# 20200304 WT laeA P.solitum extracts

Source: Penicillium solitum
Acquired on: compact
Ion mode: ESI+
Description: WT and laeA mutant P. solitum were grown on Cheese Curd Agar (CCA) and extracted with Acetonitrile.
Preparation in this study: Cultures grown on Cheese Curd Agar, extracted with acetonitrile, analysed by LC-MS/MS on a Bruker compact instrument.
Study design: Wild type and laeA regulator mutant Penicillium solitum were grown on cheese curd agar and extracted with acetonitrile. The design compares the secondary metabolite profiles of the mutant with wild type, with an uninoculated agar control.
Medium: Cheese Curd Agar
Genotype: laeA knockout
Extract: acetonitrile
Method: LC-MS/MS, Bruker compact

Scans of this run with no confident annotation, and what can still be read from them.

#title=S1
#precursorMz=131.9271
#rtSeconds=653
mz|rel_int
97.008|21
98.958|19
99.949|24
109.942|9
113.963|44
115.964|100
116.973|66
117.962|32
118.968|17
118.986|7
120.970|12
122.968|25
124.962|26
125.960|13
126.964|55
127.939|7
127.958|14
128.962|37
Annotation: Reads as inorganic or metal-containing ion.

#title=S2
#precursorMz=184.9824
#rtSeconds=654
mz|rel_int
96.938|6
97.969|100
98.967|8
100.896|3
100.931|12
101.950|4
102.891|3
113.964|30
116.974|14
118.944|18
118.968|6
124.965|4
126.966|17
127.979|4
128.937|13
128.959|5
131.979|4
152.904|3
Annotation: Reads as inorganic or metal-containing ion.

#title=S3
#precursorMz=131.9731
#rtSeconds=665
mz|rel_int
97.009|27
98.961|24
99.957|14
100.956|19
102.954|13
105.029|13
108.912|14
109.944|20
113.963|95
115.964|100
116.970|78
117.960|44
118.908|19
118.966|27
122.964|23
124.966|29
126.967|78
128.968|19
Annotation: Reads as inorganic or metal-containing ion.

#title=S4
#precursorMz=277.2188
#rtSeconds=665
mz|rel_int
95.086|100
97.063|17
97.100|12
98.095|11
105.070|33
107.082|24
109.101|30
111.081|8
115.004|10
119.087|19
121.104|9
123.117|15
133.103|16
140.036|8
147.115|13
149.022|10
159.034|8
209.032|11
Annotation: Best ion formula, uncertain: C18H29O2+.
Annotated peaks: m/z 95.086 C7H11+ (C11H18O2 lost) | m/z 97.063 C6H9O+ (C12H20O lost) | m/z 97.100 C7H13+ (C11H16O2 lost) | m/z 105.070 C8H9+ (C10H20O2 lost) | m/z 109.101 C8H13+ (C10H16O2 lost) | m/z 111.081 C7H11O+ (C11H18O lost) | m/z 119.087 C9H11+ (C9H18O2 lost) | m/z 123.117 C9H15+ (C9H14O2 lost) | m/z 133.103 C10H13+ (C8H16O2 lost)
Possible structures for C18H28O2 [M+H]+ (probability): 0.11 19-Nor-5-androstenediol, CC12CCC3C4CCC(O)CC4=CCC3C1CCC2O | 0.09 Bolandiol, CC12CCC3C4CCC(O)C=C4CCC3C1CCC2O | 0.80 none of these

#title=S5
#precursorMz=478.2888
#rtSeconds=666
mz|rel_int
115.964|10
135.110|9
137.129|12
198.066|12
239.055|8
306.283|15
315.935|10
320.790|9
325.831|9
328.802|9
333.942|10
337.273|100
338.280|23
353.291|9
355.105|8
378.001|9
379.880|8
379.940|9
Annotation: Tentatively the lipid LPE 18:2 (C23H44NO7P, [M+H]+).
Annotated peaks: m/z 337.273 C21H37O3+ (C2H8NO4P lost) | m/z 338.280 C17H41NO3P+ (C6H4O4 lost)

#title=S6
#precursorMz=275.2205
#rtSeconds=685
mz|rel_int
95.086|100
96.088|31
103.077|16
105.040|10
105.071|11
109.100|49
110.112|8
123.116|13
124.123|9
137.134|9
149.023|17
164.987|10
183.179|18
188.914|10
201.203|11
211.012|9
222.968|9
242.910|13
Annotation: Tentatively the lipid MG 12:0 (C15H30O4, [M+H]+).
Annotated peaks: m/z 95.086 C7H11+ (C8H20O4 lost) | m/z 105.071 C8H9+ (C7H22O4 lost) | m/z 109.100 C8H13+ (C7H18O4 lost) | m/z 123.116 C9H15+ (C6H16O4 lost) | m/z 137.134 C10H17+ (C5H14O4 lost)

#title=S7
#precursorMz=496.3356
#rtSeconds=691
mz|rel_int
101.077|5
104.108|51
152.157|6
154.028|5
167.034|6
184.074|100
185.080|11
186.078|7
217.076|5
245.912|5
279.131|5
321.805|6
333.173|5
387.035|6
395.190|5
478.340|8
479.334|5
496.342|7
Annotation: Best ion formula, uncertain: C24H51NO7P+.
Annotated peaks: m/z 104.108 C5H14NO+ | m/z 167.034 C8H7O4+ | m/z 496.342 precursor

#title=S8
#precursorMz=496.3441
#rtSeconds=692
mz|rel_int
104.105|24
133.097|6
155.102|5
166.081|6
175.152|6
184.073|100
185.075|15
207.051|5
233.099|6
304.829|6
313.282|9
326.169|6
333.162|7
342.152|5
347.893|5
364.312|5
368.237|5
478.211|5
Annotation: Best ion formula, uncertain: C24H51NO7P+. Class: Glycerophospholipids.
Annotated peaks: m/z 104.105 C5H14NO+ | m/z 184.073 C5H15NO4P+ | m/z 326.169 C13H29NO6P+ (C11H22O lost)

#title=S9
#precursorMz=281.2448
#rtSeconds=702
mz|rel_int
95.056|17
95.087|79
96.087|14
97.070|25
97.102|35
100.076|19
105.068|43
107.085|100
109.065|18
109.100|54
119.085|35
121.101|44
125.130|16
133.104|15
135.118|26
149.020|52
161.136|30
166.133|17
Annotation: Best ion formula, uncertain: C18H33O2+.
Annotated peaks: m/z 95.087 C7H11+ (C11H22O2 lost) | m/z 97.102 C7H13+ (C11H20O2 lost) | m/z 105.068 C8H9+ (C10H24O2 lost) | m/z 107.085 C8H11+ (C10H22O2 lost) | m/z 109.065 C7H9O+ (C11H24O lost) | m/z 109.100 C8H13+ (C10H20O2 lost) | m/z 119.085 C9H11+ (C9H22O2 lost) | m/z 121.101 C9H13+ (C9H20O2 lost) | m/z 135.118 C10H15+ (C8H18O2 lost)

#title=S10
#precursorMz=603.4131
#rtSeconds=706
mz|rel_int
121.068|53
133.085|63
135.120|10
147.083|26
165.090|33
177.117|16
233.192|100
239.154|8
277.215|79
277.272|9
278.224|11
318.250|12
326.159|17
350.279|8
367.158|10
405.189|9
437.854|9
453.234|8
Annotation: Best ion formula, uncertain: C32H59O10+.
Annotated peaks: m/z 133.085 C6H13O3+ | m/z 165.090 C10H13O2+ | m/z 233.192 C16H25O+ | m/z 277.215 C18H29O2+ | m/z 367.158 C15H27O10+
Possible structures for C32H58O10 [M+H]+ (probability): 0.20 Igepal CA, CC(C)(C)CC(C)(C)c1ccc(OCCOCCOCCOCCOCCOCCOCCOCCOCCO)cc1 | 0.11 CCCCCCCCc1ccc(OCCOCCOCCOCCOCCOCCOCCOCCOCCO)cc1 | 0.05 CC(C)CCCCCc1ccc(OCCOCCOCCOCCOCCOCCOCCOCCOCCO)cc1 | 0.64 none of these

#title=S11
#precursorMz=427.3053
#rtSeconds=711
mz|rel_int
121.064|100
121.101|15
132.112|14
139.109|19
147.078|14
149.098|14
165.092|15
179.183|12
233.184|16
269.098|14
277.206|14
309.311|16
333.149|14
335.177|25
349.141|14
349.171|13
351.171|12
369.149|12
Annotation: Best ion formula, uncertain: C24H43O6+. Much of the strong signal is not assigned to this ion.

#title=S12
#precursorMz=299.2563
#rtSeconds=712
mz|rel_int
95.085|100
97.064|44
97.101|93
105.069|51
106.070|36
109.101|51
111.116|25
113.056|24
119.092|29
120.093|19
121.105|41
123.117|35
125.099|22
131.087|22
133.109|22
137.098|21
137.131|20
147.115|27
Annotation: Best ion formula, uncertain: C18H35O3+. This ion alone may not settle the call. Much of the strong signal is not assigned to this ion.

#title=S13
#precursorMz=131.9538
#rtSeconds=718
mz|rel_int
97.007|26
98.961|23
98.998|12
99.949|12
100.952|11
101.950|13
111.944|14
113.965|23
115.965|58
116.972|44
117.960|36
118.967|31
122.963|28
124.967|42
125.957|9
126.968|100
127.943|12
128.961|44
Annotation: Reads as inorganic or metal-containing ion.

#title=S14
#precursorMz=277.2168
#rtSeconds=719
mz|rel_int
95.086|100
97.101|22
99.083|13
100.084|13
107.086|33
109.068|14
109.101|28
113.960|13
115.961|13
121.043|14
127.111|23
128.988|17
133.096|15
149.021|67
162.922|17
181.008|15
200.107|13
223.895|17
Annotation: Best ion formula, uncertain: C18H29O2+. Much of the strong signal is not assigned to this ion.

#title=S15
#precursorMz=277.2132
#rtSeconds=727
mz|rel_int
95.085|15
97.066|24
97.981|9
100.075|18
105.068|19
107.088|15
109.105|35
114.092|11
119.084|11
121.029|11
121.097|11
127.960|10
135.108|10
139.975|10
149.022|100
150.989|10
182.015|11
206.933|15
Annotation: Best ion formula, uncertain: C18H29O2+. This ion alone may not settle the call. Much of the strong signal is not assigned to this ion.

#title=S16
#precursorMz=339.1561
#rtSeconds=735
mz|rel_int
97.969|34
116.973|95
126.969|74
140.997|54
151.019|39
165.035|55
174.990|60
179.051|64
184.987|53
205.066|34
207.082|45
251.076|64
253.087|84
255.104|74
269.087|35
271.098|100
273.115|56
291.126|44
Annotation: Likely iron adduct ion: FeC15H32O3Na+.

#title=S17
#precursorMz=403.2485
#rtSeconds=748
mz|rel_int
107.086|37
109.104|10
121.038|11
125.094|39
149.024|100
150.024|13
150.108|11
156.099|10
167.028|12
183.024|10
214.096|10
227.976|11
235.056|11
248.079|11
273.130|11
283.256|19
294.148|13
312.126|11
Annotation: Best ion formula, uncertain: C24H35O5+. Much of the strong signal is not assigned to this ion.

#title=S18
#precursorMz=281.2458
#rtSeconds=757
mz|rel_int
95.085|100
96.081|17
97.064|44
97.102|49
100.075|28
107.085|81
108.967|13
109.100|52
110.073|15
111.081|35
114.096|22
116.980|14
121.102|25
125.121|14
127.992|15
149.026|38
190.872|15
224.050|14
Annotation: Best ion formula, uncertain: C18H33O2+.
Annotated peaks: m/z 95.085 C7H11+ (C11H22O2 lost) | m/z 97.064 C6H9O+ (C12H24O lost) | m/z 97.102 C7H13+ (C11H20O2 lost) | m/z 107.085 C8H11+ (C10H22O2 lost) | m/z 109.100 C8H13+ (C10H20O2 lost) | m/z 111.081 C7H11O+ (C11H22O lost) | m/z 121.102 C9H13+ (C9H20O2 lost)

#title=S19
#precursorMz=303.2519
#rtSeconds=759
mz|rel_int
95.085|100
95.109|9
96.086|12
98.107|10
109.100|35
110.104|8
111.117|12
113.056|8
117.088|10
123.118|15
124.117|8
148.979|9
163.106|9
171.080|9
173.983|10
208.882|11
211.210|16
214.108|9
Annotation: Likely formula C17H34O4 ([M+H]+, ion C17H35O4+). A better scan would help confirm this.
Annotated peaks: m/z 95.085 C7H11+ | m/z 109.100 C8H13+ (C9H22O4 lost) | m/z 111.117 C8H15+ (C9H20O4 lost) | m/z 123.118 C9H15+ (C8H20O4 lost)

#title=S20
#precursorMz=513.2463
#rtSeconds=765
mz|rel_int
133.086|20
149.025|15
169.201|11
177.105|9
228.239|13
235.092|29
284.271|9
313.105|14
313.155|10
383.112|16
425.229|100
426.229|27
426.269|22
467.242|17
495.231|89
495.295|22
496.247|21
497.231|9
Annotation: Best ion formula, uncertain: C27H38NaO8+.
Annotated peaks: m/z 149.025 C8H5O3+ | m/z 235.092 C11H16NaO4+ | m/z 383.112 C19H20NaO7+ (C8H18O lost) | m/z 467.242 C26H36NaO6+ (CH2O2 lost) | m/z 495.231 C27H36NaO7+ (H2O lost)

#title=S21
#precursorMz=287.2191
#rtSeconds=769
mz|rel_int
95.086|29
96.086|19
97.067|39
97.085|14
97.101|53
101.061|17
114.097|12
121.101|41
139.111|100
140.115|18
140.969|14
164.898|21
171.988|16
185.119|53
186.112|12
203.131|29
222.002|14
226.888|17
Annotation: Best ion formula, uncertain: C16H31O4+. A better scan would help confirm this. Much of the strong signal is not assigned to this ion.

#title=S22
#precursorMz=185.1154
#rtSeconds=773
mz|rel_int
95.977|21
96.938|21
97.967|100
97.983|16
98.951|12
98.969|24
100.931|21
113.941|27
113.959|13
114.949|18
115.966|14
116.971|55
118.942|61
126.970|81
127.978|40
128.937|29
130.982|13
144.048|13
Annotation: Best ion formula, uncertain: C10H17O3+. May be an in-source fragment. Much of the strong signal is not assigned to this ion.

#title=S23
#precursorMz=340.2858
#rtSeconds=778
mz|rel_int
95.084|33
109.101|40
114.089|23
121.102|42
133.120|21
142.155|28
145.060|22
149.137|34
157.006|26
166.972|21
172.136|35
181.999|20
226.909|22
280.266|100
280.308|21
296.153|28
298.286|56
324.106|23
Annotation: Best ion formula, uncertain: C20H38NO3+. Much of the strong signal is not assigned to this ion.

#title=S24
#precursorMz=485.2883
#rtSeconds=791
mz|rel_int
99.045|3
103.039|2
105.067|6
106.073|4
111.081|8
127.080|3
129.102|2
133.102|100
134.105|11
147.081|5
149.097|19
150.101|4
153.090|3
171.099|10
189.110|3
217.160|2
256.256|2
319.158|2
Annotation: Likely CCCc1ccc(C2OC(C(O)CO)C3OC(c4ccc(CCC)cc4)OC(CCC)C3O2)cc1 (C29H40O6, [M+H]+). Class: Benzene and substituted derivatives.
Annotated peaks: m/z 111.081 C7H11O+ | m/z 133.102 C10H13+ | m/z 147.081 C10H11O+ | m/z 149.097 C10H13O+
Possible structures for C29H40O6 [M+H]+ (probability): 0.71 CCCc1ccc(C2OC(C(O)CO)C3OC(c4ccc(CCC)cc4)OC(CCC)C3O2)cc1 | 0.29 none of these

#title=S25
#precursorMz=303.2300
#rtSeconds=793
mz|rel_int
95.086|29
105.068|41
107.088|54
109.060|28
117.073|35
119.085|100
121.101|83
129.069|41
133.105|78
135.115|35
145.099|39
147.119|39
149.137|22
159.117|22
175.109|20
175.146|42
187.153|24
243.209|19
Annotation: The ion is C20H31O2+. Much of the strong signal is not assigned to this ion.
